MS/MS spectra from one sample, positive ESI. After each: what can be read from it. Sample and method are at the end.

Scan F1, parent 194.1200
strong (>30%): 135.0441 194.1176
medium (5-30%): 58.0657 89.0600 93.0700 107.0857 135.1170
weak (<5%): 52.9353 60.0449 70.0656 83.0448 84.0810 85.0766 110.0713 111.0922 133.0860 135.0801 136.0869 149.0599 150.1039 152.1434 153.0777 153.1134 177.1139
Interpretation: C11H16NO2+; most likely C11H15NO2 as [M+H]+. No structure assigned. Estimated probability 0.82. Eluted at 446 s.

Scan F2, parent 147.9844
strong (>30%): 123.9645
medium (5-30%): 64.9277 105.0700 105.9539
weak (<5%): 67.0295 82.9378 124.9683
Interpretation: Likely inorganic or metal-containing ion. Estimated probability 0.80. Eluted at 449 s.

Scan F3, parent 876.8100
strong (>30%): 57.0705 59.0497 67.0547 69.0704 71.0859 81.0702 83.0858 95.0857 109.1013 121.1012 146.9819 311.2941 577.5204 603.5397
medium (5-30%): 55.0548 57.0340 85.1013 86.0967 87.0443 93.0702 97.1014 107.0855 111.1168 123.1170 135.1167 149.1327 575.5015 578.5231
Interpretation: By mass alone: 95.0857 C7H11+, 83.0858 C6H11+, 81.0702 C6H9+. Formula: undetermined. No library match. Eluted at 450 s.

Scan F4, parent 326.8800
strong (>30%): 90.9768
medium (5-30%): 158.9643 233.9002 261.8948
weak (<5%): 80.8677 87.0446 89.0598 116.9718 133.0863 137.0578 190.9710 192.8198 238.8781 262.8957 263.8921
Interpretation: Likely inorganic or metal-containing ion. Estimated probability 0.80. Eluted at 452 s.

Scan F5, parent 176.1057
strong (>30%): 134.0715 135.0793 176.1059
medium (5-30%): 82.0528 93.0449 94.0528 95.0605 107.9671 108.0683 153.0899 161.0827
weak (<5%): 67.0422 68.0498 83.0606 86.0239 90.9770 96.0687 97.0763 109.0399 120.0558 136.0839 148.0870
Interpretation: Formula: undetermined. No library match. Eluted at 452 s.

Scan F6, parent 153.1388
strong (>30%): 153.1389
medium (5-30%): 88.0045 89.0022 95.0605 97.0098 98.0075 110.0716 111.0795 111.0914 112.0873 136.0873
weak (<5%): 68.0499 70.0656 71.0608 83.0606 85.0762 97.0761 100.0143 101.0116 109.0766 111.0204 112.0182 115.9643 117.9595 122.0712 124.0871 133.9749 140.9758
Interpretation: Mass differences fit C3H6 to 111.0914, C5H8 to 85.0762. Composition C9H17N2+; not identified further. This scan alone may not settle the call. Eluted at 453 s.

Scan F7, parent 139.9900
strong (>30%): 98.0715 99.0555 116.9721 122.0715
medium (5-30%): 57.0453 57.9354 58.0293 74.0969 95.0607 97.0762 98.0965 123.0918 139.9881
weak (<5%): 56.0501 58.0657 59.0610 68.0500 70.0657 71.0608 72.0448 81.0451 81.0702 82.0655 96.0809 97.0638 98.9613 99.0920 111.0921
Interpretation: Likely inorganic or metal-containing ion. This scan alone may not settle the call. Estimated probability 0.77. Eluted at 454 s.

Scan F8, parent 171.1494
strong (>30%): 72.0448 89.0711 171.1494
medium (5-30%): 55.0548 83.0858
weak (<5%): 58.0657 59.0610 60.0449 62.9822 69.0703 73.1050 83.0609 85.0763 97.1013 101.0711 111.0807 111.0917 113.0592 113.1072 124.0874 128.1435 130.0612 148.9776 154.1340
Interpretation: C9H19N2O+; most likely C9H18N2O as [M+H]+. No structure assigned. Estimated probability 0.89. Eluted at 454 s.
Structure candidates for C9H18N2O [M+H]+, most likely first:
  3-Cyclohexyl-1,1-dimethylurea, CN(C)C(=O)NC1CCCCC1 (0.28)
  something else (0.72)

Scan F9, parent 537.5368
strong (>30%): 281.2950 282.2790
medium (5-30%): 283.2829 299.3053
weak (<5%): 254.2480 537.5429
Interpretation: [M+H]+ of C34H68N2O2; a weak lead is N-[2-(hexadecanoylamino)ethyl]hexadecanamide, CCCCCCCCCCCCCCCC(=O)NCCNC(=O)CCCCCCCCCCCCCCC or something close to it. Class: Fatty Acyls. Estimated probability 0.68. Eluted at 454 s.
Structure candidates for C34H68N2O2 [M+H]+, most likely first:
  N-[2-(hexadecanoylamino)ethyl]hexadecanamide, CCCCCCCCCCCCCCCC(=O)NCCNC(=O)CCCCCCCCCCCCCCC (0.68)
  something else (0.32)

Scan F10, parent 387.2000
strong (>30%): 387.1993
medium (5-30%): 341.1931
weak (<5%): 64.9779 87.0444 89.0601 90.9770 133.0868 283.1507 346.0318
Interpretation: Ion formula probably C17H32NaO8+. This ion alone may not settle the call. Estimated probability 0.62. Eluted at 456 s.

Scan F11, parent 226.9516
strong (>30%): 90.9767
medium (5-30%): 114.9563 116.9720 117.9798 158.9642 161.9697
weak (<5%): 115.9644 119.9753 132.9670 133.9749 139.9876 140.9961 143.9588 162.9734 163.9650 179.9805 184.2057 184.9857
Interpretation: Likely inorganic or metal-containing ion. Estimated probability 0.80. Eluted at 456 s.

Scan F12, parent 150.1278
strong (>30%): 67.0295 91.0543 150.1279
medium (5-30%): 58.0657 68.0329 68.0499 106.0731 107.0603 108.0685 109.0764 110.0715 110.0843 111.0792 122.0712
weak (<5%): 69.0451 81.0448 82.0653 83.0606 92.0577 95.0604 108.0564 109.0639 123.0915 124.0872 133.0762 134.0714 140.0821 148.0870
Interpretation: Mass differences fit C3H9N to 91.0543. Composition C10H16N+; not identified further. Eluted at 456 s.

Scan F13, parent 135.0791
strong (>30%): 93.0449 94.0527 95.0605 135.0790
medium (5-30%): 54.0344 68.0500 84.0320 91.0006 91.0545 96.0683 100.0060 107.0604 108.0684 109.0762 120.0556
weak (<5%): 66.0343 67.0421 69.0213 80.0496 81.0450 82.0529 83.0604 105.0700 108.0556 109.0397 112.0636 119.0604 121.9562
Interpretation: Mass differences fit HCN to 108.0684. By mass alone: 95.0605 C5H7N2+, 93.0449 C5H5N2+, 68.0500 C4H6N+. Formula: undetermined. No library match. Eluted at 457 s.

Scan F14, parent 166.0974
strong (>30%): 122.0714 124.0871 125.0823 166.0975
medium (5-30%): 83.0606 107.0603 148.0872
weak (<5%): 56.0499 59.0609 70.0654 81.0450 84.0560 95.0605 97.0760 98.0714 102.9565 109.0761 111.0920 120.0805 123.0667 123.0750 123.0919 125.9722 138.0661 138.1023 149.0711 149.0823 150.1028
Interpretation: Mass differences fit H2O to 148.0872, C2H2O to 124.0871. C8H12N3O+; most likely C8H11N3O as [M+H]+. No structure assigned. Estimated probability 0.87. Eluted at 459 s.
Structure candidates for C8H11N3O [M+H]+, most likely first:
  N-[(2-methylpyrimidin-4-yl)methyl]acetamide, CC(=O)NCc1ccnc(C)n1 (0.05)
  CC(=O)Cc1cnc(C)nc1N (in silico) (0.05)
  Cc1ncc(CCC=O)c(N)n1 (in silico) (0.03)
  something else (0.87)

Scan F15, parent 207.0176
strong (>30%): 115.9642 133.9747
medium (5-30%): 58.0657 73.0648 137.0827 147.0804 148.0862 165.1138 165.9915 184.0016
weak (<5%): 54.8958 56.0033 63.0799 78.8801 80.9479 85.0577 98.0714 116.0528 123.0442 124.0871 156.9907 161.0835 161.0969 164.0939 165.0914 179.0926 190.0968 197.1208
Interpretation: Likely inorganic or metal-containing ion. This scan alone may not settle the call. Estimated probability 0.78. Eluted at 459 s.

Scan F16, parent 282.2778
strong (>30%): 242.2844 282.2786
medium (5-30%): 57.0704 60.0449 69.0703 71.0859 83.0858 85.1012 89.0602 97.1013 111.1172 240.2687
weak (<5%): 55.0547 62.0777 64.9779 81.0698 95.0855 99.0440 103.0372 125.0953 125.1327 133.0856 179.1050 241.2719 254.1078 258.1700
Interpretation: Mass differences fit C2H2O to 240.2687. Ion formula probably C18H36NO+. Estimated probability 0.61. Eluted at 459 s.
Structure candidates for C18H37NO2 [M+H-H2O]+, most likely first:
  N-[(2S,3R)-3-hydroxyhexadecan-2-yl]acetamide, CCCCCCCCCCCCCC(O)C(C)NC(C)=O (0.13)
  N-(16-hydroxyhexadecyl)acetamide, CC(=O)NCCCCCCCCCCCCCCCCO (0.05)
  N-(1-hydroxyhexadecan-2-yl)acetamide, CCCCCCCCCCCCCCC(CO)NC(C)=O (0.03)
  something else (0.79)

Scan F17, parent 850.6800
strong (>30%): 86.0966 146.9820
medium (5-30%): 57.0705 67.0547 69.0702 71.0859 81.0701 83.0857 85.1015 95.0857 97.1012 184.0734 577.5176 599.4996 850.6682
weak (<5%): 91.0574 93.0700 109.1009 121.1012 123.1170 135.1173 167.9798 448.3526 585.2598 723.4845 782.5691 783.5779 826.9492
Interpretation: Ion formula probably C47H94N3NaO6P+. This ion alone may not settle the call. Estimated probability 0.77. Eluted at 460 s.

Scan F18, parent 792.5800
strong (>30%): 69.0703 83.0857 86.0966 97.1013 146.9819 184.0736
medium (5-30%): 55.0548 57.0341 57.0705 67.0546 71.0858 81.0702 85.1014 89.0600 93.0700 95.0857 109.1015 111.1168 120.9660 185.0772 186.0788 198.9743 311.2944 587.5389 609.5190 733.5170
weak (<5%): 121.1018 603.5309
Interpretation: By mass alone: 86.0966 C5H12N+, 83.0857 C6H11+, 69.0703 C5H9+. Formula: undetermined. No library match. Eluted at 460 s.

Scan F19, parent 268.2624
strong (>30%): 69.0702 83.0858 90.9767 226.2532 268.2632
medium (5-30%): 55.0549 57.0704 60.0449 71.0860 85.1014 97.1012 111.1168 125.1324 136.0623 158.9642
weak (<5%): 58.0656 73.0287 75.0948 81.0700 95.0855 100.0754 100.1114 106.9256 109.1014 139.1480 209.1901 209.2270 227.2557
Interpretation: Mass differences fit C2H2O to 226.2532. Ion formula probably C17H34NO+. Estimated probability 0.80. Eluted at 460 s.
Structure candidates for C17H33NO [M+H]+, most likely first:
  N-[(E)-pentadec-2-enyl]acetamide, CCCCCCCCCCCCC=CCNC(C)=O (0.37)
  something else (0.63)

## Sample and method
Organism or sample type: Homo sapiens
MS platform: Q Exactive
Sample metadata: material: nasal cavity; clinical group: healthy; extract: ethanol-water (9:1); method: C18 positive ESI, Q Exactive
Title: Amerindians UrbanizationGradient
Tags: feces, urine, skin, urban
